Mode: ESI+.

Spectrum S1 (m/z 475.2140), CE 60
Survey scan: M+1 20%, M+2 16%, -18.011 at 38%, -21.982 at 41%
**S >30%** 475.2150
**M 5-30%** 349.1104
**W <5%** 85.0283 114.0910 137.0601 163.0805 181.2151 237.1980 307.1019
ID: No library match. No formula scored well. By mass alone: 114.0910 C6H12NO+, 85.0283 C4H5O2+. It comes off at 378 s.

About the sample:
Sample origin: Quercus ilex
Instrument: Thermo Q Exactive Orbitrap
Study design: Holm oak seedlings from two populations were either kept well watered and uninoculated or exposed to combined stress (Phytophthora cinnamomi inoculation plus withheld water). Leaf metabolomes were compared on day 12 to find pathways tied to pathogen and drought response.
Run details: method: positive mode; treatment: control (watered, not inoculated); time: day 12; material: leaf; chromatography: Reversed phase; ACQUITY UPLC BEH C18 (100 x 2.1mm,1.7um)
Data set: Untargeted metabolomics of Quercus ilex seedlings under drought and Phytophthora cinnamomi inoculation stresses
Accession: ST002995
